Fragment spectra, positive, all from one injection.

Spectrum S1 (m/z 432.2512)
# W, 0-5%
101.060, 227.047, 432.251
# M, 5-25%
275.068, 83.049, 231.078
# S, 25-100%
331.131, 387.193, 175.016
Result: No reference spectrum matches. Tentative formulas, best first: C21H39NO6P+ (score 0.58, explains 100%). Top candidate: [M+H]+ of C21H38NO6P. Assuming C21H39NO6P+: peaks explained: 387.193 C19H32O6P+, 331.131 C15H24O6P+, 275.068 C11H16O6P+, 231.078 C10H16O4P+, 175.016 C6H8O4P+, 83.049 C5H7O+. Losses from the precursor: C2H7N to 387.193. RT 9.4 min.

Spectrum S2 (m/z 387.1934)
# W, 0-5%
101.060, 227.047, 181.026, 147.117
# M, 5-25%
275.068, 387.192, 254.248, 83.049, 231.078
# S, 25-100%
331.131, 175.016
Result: Ion C21H27N2O5+, likely [M+H]+ of C21H26N2O5; structure open. RT 9.5 min.

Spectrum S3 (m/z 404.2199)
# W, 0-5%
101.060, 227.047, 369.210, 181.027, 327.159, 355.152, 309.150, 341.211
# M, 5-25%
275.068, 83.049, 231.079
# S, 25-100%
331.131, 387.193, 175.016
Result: Likely metal adduct ion. (p = 0.57). RT 9.5 min.

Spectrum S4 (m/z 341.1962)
# S, 25-100%
235.097, 267.123 [C14H19O5+ loss of C4H10O], 207.102 [C12H15O3+ loss of C6H14O3], 253.107 [C13H17O5+ loss of C5H12O], 209.154 [C13H21O2+ loss of C5H8O4], 153.091 [C9H13O2+ loss of C9H16O4], 195.102 [C11H15O3+ loss of C7H14O3], 285.134 [C14H21O6+ loss of C4H8], 213.142, 113.023 [C5H5O3+], 179.034 [C9H7O4+ loss of C9H22O2], 227.128 [C12H19O4+ loss of C6H10O2], 263.165 [C16H23O3+ loss of C2H6O3], 141.091 [C8H13O2+]
Result: Ion formula C18H29O6+; adduct and structure open. (p = 0.91). RT 9.5 min.

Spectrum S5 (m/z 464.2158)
# W, 0-5%
135.080, 227.064, 91.054, 226.056, 281.110
# M, 5-25%
240.059 [C13H10N3S+], 179.107, 239.064 [C14H11N2S+]
# S, 25-100%
331.114 [C20H17N3S+•], 330.106 [C20H16N3S+ loss of C10H14], 421.161 [C27H23N3S+•], 373.161 [C23H23N3S+•], 464.216 [C30H30N3S+ (precursor)], 422.169 [C27H24N3S+ loss of C3H6]
Result: Ion C30H30N3S+, likely [M+H]+ of C30H29N3S; structure open. This scan alone may not settle the call. (p = 0.72). RT 9.5 min.

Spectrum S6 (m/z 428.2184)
# W, 0-5%
289.083 [C14H13N2O5+ loss of C9H17N], 288.075 [C14H12N2O5+•], 329.101, 385.163, 241.080, 246.028, 274.047, 330.110, 315.086, 256.103
# M, 5-25%
316.094 [C15H14N3O5+ loss of C8H16], 273.053
# S, 25-100%
428.219 [C23H30N3O5+ (precursor)], 372.156 [C19H22N3O5+ loss of C4H8]
Result: Ion formula probably C23H30N3O5+. Another ion of the same compound would help confirm this. (p = 0.64). RT 9.6 min.

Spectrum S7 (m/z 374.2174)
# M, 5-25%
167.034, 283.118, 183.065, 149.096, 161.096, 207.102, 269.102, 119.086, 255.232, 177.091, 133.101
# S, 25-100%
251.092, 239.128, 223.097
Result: Ion C18H32NO7+, likely [M+NH4]+ of C18H28O7; structure open. Much of the strong signal is not assigned to this ion. RT 9.6 min.

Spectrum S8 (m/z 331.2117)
# S, 25-100%
111.044 [C6H7O2+], 129.055 [C6H9O3+], 313.180, 143.071 [C7H11O3+ loss of C10H20O3], 115.075 [C6H11O2+], 271.169, 296.198 [C17H28O4+•], 101.060 [C5H9O2+], 153.128 [C10H17O+ loss of C7H14O5], 285.185, 135.117 [C10H15+ loss of C7H16O6], 161.081 [C7H13O4+ loss of C10H18O2], 271.135, 219.065
Result: Ion C17H31O6+, likely [M+H]+ of C17H30O6; structure open. This scan alone may not settle the call. (p = 0.90). RT 9.6 min.

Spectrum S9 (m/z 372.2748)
# M, 5-25%
372.276 [C20H38NO5+ (precursor)], 115.039 [C5H7O3+], 255.232 [C16H31O2+ loss of C4H7NO3], 249.185, 263.201 [C17H27O2+ loss of C3H11NO3], 327.218, 277.180 [C17H25O3+ loss of C3H13NO2], 305.211 [C19H29O3+ loss of CH9NO2], 175.112 [C12H15O+ loss of C8H23NO4], 193.122 [C12H17O2+ loss of C8H21NO3], 129.091 [C7H13O2+], 149.096 [C10H13O+]
# S, 25-100%
281.211 [C17H29O3+ loss of C3H9NO2], 309.207 [C18H29O4+ loss of C2H9NO]
Result: Ion formula probably C20H38NO5+. (p = 0.82). RT 9.7 min.

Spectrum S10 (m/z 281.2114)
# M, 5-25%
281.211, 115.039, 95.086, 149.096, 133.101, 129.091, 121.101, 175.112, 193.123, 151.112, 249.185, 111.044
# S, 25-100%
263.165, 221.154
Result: Ion formula C17H29O3+; adduct and structure open. RT 9.7 min.

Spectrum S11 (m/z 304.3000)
# S, 25-100%
304.300 [C21H38N+ (precursor)], 91.054 [C7H7+], 212.237 [C14H30N+ loss of C7H8]
Result: [M]+ of C21H38N: Benzododecinium, CCCCCCCCCCCC[N+](C)(C)Cc1ccccc1, or an isomer much like it. Class: Benzene and substituted derivatives. (p = 0.97). RT 9.7 min.
Chance of each structure for C21H38N [M]+: Benzododecinium, CCCCCCCCCCCC[N+](C)(C)Cc1ccccc1 0.97; not listed 0.03

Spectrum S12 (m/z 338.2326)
# M, 5-25%
303.197, 321.207 [C19H29O4+ loss of NH3], 275.201 [C18H27O2+ loss of CH5NO2], 321.170, 229.123, 223.097 [C12H15O4+ loss of C7H17N], 261.150 [C16H21O3+ loss of C3H11NO], 289.145, 149.060 [C9H9O2+ loss of C10H23NO2], 205.123 [C13H17O2+ loss of C6H15NO2], 175.112 [C12H15O+ loss of C7H17NO3]
# S, 25-100%
91.054 [C7H7+], 279.159 [C16H23O4+ loss of C3H9N], 246.199 [C17H26O+•]
Result: Ion C19H32NO4+, likely [M+NH4]+ of C19H28O4; structure open. (p = 0.84). RT 9.7 min.

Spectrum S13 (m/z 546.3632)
# M, 5-25%
121.065 [C8H9O+], 165.091 [C10H13O2+], 104.107, 161.081 [C7H13O4+], 147.081 [C10H11O+], 133.065 [C9H9O+], 331.193, 83.086 [C6H11+], 289.217 [C19H29O2+], 349.202, 93.070 [C7H9+], 271.245
# S, 25-100%
117.055 [C5H9O3+], 546.365 [C28H52NO9+ (precursor)]
Result: Ion C28H52NO9+, likely [M+NH4]+ of C28H48O9; structure open. (p = 0.89). RT 9.7 min.

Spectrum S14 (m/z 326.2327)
# M, 5-25%
116.053, 137.096 [C9H13O+ loss of C9H19NO3], 309.173, 143.143 [C9H19O+ loss of C9H13NO3], 111.081 [C7H11O+], 225.112 [C12H17O4+ loss of C6H15N], 119.086 [C9H11+], 326.233 [C18H32NO4+ (precursor)], 193.086, 109.065 [C7H9O+], 167.034 [C8H7O4+ loss of C10H25N]
# S, 25-100%
165.091 [C10H13O2+ loss of C8H19NO2], 207.102, 179.107 [C11H15O2+ loss of C7H17NO2]
Result: Ion C18H32NO4+, likely [M+NH4]+ of C18H28O4; structure open. (p = 0.79). RT 9.7 min.

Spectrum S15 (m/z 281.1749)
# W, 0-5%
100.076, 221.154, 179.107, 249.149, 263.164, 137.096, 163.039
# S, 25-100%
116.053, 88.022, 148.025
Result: Ion formula C16H25O4+; adduct and structure open. This scan alone may not settle the call. Much of the strong signal is not assigned to this ion. RT 9.7 min.

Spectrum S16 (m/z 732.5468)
# W, 0-5%
97.065 [C6H9O+], 101.096 [C6H13O+], 291.217, 157.122, 184.073, 87.044, 81.070, 159.138, 732.554 [C36H78NO13+ (precursor)]
# M, 5-25%
233.175 [C12H25O4+], 99.080 [C6H11O+]
# S, 25-100%
117.091 [C6H13O2+], 175.133 [C9H19O3+], 115.076 [C6H11O2+]
Result: Likely PPG (12), CC(O)COC(C)COC(C)COC(C)COC(C)COC(C)COC(C)COC(C)COC(C)COC(C)COC(C)COC(C)CO (C36H74O13, [M+NH4]+). Class: Organooxygen compounds. (p = 0.89). RT 9.7 min.
Chance of each structure for C36H74O13 [M+NH4]+: PPG (12), CC(O)COC(C)COC(C)COC(C)COC(C)COC(C)COC(C)COC(C)COC(C)COC(C)COC(C)COC(C)CO 0.89; not listed 0.11

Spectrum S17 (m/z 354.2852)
# M, 5-25%
107.086 [C8H11+], 319.228, 93.070 [C7H9+], 277.217, 319.190, 121.101 [C9H13+], 109.101 [C8H13+]
# S, 25-100%
103.075 [C5H11O2+], 337.237, 90.055, 305.175, 95.086 [C7H11+], 173.133 [C13H17+ loss of C4H23NO6], 81.070 [C6H9+]
Result: Ion formula probably C17H40NO6+. The call may need more than this one scan. (p = 0.61). RT 9.8 min.

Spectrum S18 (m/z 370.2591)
# M, 5-25%
223.132 [C13H19O3+ loss of C7H17NO2], 109.101 [C8H13+], 325.203
# S, 25-100%
321.170, 143.107 [C8H15O2+], 117.055 [C5H9O3+], 275.165 [C17H23O3+ loss of C3H13NO2], 83.086 [C6H11+], 261.149, 293.176, 328.191, 237.113, 95.086 [C7H11+], 111.081 [C7H11O+]
Result: Ion formula probably C20H36NO5+. (p = 0.86). RT 9.9 min.

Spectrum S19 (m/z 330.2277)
# M, 5-25%
86.097, 95.086 [C7H11+], 109.101 [C8H13+], 313.176, 91.054 [C7H7+], 263.165 [C16H23O3+ loss of CH9NO2], 121.101 [C9H13+], 231.139 [C15H19O2+ loss of C2H13NO3], 107.086 [C8H11+], 84.081, 255.158, 235.169 [C15H23O2+ loss of C2H9NO3]
# S, 25-100%
295.227, 277.216
Result: Ion formula C17H32NO5+; adduct and structure open. (p = 0.91). RT 9.9 min.

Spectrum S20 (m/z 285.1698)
# M, 5-25%
141.091 [C8H13O2+ loss of C7H12O3], 81.070 [C6H9+], 235.170, 105.034 [C7H5O+ loss of C8H20O4], 95.086 [C7H11+ loss of C8H14O5], 240.232, 167.107 [C10H15O2+ loss of C5H10O3], 106.037, 211.133 [C12H19O3+ loss of C3H6O2]
# S, 25-100%
150.063, 149.060 [C9H9O2+ loss of C6H16O3], 169.086 [C9H13O3+ loss of C6H12O2], 183.117 [C14H15+ loss of CH10O5], 109.065 [C7H9O+ loss of C8H16O4]
Result: Ion C15H25O5+, likely [M+H]+ of C15H24O5; structure open. (p = 0.76). RT 9.9 min.

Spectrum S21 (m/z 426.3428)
# M, 5-25%
297.222, 377.196, 89.060 [C4H9O2+], 359.185, 299.164, 317.175, 331.190, 409.221, 95.086 [C7H11+], 133.101 [C10H13+], 159.117 [C12H15+]
# S, 25-100%
187.112 [C13H15O+], 179.107 [C11H15O2+], 245.154
Result: [M+NH4]+ of C21H44O7; best candidate, uncertain: CCCCCCCCCOCCOCCOCCOCCOCCOCCO. Class: Organooxygen compounds. This scan alone may not settle the call. (p = 0.60). RT 9.9 min.
Chance of each structure for C21H44O7 [M+NH4]+: CCCCCCCCCOCCOCCOCCOCCOCCOCCO 0.60; not listed 0.40

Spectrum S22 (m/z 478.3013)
# M, 5-25%
189.112 [C9H17O4+], 107.086 [C8H11+], 135.080 [C9H11O+], 153.091 [C9H13O2+], 171.102 [C9H15O3+], 185.117 [C10H17O3+], 83.086 [C6H11+], 157.122 [C9H17O2+]
# S, 25-100%
259.154 [C13H23O5+], 443.264 [C23H39O8+ loss of H2O + NH3], 125.096 [C8H13O+], 203.128 [C10H19O4+], 227.128 [C12H19O4+], 97.101 [C7H13+]
Result: Ion formula probably C23H44NO9+. RT 9.9 min.

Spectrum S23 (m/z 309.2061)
# M, 5-25%
193.122 [C12H17O2+ loss of C6H12O2], 291.196 [C18H27O3+ loss of H2O], 235.170 [C15H23O2+ loss of C3H6O2], 133.101 [C10H13+ loss of C8H16O4], 175.112 [C12H15O+ loss of C6H14O3], 119.086 [C9H11+ loss of C9H18O4], 203.107, 221.117 [C13H17O3+ loss of C5H12O], 217.123
# S, 25-100%
253.144 [C14H21O4+ loss of C4H8], 179.107 [C11H15O2+ loss of C7H14O2], 161.096 [C11H13O+ loss of C7H16O3], 309.206 [C18H29O4+ (precursor)], 235.133 [C14H19O3+ loss of C4H10O]
Result: Ion formula C18H29O4+; adduct and structure open. This scan alone may not settle the call. (p = 0.92). RT 9.9 min.

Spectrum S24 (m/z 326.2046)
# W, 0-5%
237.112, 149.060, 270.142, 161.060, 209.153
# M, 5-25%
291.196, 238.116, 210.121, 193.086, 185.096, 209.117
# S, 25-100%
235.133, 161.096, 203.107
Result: Ion C18H29O5+, likely [M+H]+ of C18H28O5; structure open. What was isolated is the M+1 isotope of that ion. (p = 0.78). RT 10.1 min.

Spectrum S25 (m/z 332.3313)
# M, 5-25%
240.269 [C16H34N+ loss of C7H8]
# S, 25-100%
332.331 [C23H42N+ (precursor)], 91.054 [C7H7+]
Result: [M]+ of C23H42N: Benzyl-dimethyl-tetradecylammonium, CCCCCCCCCCCCCC[N+](C)(C)Cc1ccccc1, or an isomer much like it. Class: Benzene and substituted derivatives. (p = 0.97). RT 10.1 min.
Chance of each structure for C23H42N [M]+: Benzyl-dimethyl-tetradecylammonium, CCCCCCCCCCCCCC[N+](C)(C)Cc1ccccc1 0.97; not listed 0.03

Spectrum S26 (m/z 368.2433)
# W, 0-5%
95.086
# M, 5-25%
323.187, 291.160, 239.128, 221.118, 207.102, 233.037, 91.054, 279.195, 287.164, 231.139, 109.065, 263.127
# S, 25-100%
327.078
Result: Ion C20H34NO5+, likely [M+NH4]+ of C20H30O5; structure open. RT 10.1 min.

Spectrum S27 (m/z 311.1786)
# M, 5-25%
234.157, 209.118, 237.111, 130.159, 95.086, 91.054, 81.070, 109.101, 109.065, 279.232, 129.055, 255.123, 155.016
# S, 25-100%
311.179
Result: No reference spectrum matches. No confident formula. Low-mass fragments fit 130.159 C8H20N+, 109.101 C8H13+, 109.065 C7H9O+, 95.086 C7H11+, 91.054 C7H7+, 81.070 C6H9+. RT 10.1 min.

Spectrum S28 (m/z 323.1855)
# W, 0-5%
125.023, 291.160, 109.065, 153.091, 93.070, 217.086, 239.128, 143.034
# M, 5-25%
267.123 [C14H19O5+ loss of C4H8], 115.039 [C5H7O3+], 179.107 [C11H15O2+ loss of C7H12O3], 189.091 [C12H13O2+ loss of C6H14O3]
# S, 25-100%
235.097 [C13H15O4+ loss of C5H12O], 207.102 [C12H15O3+ loss of C6H12O2]
Result: Ion C18H27O5+, likely [M+H]+ of C18H26O5; structure open. (p = 0.87). RT 10.2 min.

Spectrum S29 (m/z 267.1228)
# W, 0-5%
211.133 [C12H19O3+ loss of C2O2], 125.024, 267.120, 111.080, 153.091, 165.091, 93.070, 235.170
# M, 5-25%
98.984, 179.107 [C11H15O2+ loss of C3H4O3], 115.039 [C5H7O3+ loss of C9H12O2], 189.091 [C12H13O2+ loss of C2H6O3]
# S, 25-100%
207.102 [C12H15O3+ loss of C2H4O2], 235.097 [C13H15O4+ loss of CH4O]
Result: Ion C14H19O5+, likely [M+H]+ of C14H18O5; structure open. (p = 0.88). RT 10.2 min.

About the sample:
Source given for the study: Ocean Environmental Samples
Acquired on: Q Exactive
This injection: method: Q Exactive LC-MS
Title: 220420 PlumesBlooms EnvMetabOrbi
MassIVE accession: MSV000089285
